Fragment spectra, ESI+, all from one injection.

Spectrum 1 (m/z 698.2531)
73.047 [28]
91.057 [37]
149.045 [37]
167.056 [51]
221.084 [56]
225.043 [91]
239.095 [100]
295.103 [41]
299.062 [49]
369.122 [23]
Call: Likely siloxane background ion. (p = 0.95). RT = 8.1 min

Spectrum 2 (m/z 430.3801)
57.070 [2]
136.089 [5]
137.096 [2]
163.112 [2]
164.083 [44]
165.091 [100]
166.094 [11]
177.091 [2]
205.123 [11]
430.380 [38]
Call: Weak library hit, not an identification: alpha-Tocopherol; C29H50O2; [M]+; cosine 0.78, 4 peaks. RT = 7.4 min

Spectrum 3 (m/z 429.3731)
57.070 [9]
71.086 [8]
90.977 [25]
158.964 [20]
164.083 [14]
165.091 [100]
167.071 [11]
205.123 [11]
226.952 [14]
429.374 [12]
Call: Likely formula C29H48O2 ([M+H]+, ion C29H49O2+). Likely class: Prenol lipids. (p = 0.76). RT = 7.8 min.
Peaks: 429.374 C29H49O2+ precursor | 205.123 C13H17O2+ | 165.091 C10H13O2+ | 164.083 C10H12O2+• | 71.086 C5H11+ | 57.070 C4H9+
Possible structures (probability): Cc1c(C)c2c(c(C)c1O)CCC(C)(C=CCC(C)CCCC(C)CCCC(C)C)O2 as [M+H]+, p=13% | Cc1c(C)c2c(c(C)c1O)CCC(C)(CCCC(C)CCCC(C)CCCC(C)(C)O)O2 as [M+H-H2O]+, p=7% | 13-hydroxy-alpha-tocopherol, Cc1c(C)c2c(c(C)c1O)CCC(C)(CCCC(C)CCCC(C)CCCC(C)CO)O2 as [M+H-H2O]+, p=4% | other, p=76%

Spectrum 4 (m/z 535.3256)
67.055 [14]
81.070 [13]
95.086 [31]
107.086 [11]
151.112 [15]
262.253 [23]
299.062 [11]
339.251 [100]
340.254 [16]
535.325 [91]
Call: Tentative composition C28H48NaO8+. Another ion of the same compound would help confirm this. (p = 0.57). RT = 6.6 min.
Peaks: 535.325 C28H48NaO8+ precursor | 339.251 C18H36NaO4+ (loss of C10H12O4) | 151.112 C10H15O+ | 107.086 C8H11+ | 95.086 C7H11+ | 81.070 C6H9+ | 67.055 C5H7+

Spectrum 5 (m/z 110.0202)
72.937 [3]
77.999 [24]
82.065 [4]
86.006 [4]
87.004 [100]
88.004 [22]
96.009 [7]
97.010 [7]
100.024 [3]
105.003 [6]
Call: Probably not a sample metabolite as such: magnesium adduct ion, MgC2H4N3O+. (p = 0.91). RT = 10.0 min

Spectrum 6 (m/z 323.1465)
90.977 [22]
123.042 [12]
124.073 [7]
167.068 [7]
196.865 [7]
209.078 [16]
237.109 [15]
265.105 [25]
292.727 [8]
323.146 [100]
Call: Tentative composition C15H24NaO6+. (p = 0.82). RT = 8.2 min.
Peaks: 323.146 C15H24NaO6+ precursor | 265.105 C12H18NaO5+ (loss of C3H6O) | 237.109 C11H18NaO4+ (loss of C4H6O2) | 209.078 C9H14NaO4+ (loss of C6H10O2) | 167.068 C7H12NaO3+ (loss of C8H12O3) | 123.042 C5H8NaO2+

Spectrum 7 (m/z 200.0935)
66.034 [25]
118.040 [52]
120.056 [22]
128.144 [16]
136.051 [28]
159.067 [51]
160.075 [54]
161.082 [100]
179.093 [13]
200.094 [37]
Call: Tentative composition C10H10N5+. A better scan would help confirm this. (p = 0.75). RT = 7.5 min.
Peaks: 200.094 C10H10N5+ precursor | 161.082 C8H9N4+ (loss of C2HN) | 160.075 C8H8N4+• | 159.067 C8H7N4+ (loss of C2H3N) | 120.056 C6H6N3+ (loss of C4H4N2) | 118.040 C6H4N3+ (loss of C4H6N2) | 66.034 C4H4N+ (loss of C6H6N4)

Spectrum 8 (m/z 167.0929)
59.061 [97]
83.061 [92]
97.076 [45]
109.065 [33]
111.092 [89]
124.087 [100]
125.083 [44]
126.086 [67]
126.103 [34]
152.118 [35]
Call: Likely formula C7H10N4O ([M+H]+, ion C7H11N4O+). Likely class: Organonitrogen compounds. A better scan would help confirm this. (p = 0.89). RT = 8.0 min.
Peaks: 125.083 C5H9N4+ (loss of C2H2O) | 124.087 C6H10N3+ (loss of HNCO) | 111.092 C6H11N2+ (loss of CN2O) | 97.076 C5H9N2+ (loss of C2H2N2O) | 83.061 C4H7N2+ (loss of C3H4N2O) | 59.061 C2H7N2+ (loss of C5H4N2O)
Possible structures for C7H10N4O [M+H]+ (probability): CC(=O)Nc1nc(C)nc(C)n1 (in silico), p=6% | CC(=O)Nc1nnc(C)c(C)n1 (in silico), p=5% | N-[6-(methylamino)pyrimidin-4-yl]acetamide, CNc1cc(NC(C)=O)ncn1, p=4% | other, p=85%

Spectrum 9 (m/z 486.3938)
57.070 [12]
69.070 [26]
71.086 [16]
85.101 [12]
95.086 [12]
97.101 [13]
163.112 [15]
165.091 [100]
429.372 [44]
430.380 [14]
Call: Candidate ion formulas, none certain: C31H52NO3+ 0.87. Assuming C31H52NO3+: assigned ions: 429.372 C29H49O2+, 165.091 C10H13O2+, 163.112 C11H15O+, 97.101 C7H13+, 95.086 C7H11+, 85.101 C6H13+, 71.086 C5H11+, 69.070 C5H9+, 57.070 C4H9+. RT = 7.5 min

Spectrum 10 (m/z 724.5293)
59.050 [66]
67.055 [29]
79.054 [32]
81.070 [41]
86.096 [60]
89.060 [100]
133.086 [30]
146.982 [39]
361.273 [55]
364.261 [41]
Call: Tentative composition C41H75NO7P+. A better scan would help confirm this. (p = 0.84). RT = 6.9 min.
Peaks: 364.261 C18H39NO4P+ | 361.273 C23H37O3+ | 86.096 C5H12N+ | 81.070 C6H9+ | 79.054 C6H7+ | 67.055 C5H7+ | 59.050 C3H7O+

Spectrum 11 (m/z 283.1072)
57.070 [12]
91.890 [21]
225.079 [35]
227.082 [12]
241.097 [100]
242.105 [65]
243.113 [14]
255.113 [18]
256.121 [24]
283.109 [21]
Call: Losses from the precursor: CO to 255.113, C2H2O to 241.097. Fragments with one fitting formula: 57.070 C4H9+. Candidate ion formulas, none certain: C16H15N2O3+ 0.15. RT = 7.4 min

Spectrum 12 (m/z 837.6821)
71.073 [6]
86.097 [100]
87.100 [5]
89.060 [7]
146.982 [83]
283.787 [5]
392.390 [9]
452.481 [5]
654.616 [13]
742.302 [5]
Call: Fragments with one fitting formula: 89.060 C4H9O2+, 86.097 C5H12N+. RT = 6.6 min

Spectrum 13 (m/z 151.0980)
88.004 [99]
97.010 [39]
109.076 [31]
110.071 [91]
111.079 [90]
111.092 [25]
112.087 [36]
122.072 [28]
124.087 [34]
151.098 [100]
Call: Composition C7H11N4+; not identified further. (p = 0.96). RT = 7.1 min.
Peaks: 151.098 C7H11N4+ precursor | 124.087 C6H10N3+ (loss of HCN) | 122.072 C6H8N3+ (loss of CH3N) | 112.087 C5H10N3+ (loss of C2HN) | 111.092 C6H11N2+ (loss of CN2) | 110.071 C5H8N3+ (loss of C2H3N) | 109.076 C6H9N2+ (loss of CH2N2)

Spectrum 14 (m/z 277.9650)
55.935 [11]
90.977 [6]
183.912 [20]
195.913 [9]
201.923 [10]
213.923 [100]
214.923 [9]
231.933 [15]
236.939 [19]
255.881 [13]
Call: Likely inorganic or metal-containing ion. (p = 0.80). RT = 8.5 min

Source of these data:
Species: Homo sapiens
Mass spectrometer: Q Exactive
Study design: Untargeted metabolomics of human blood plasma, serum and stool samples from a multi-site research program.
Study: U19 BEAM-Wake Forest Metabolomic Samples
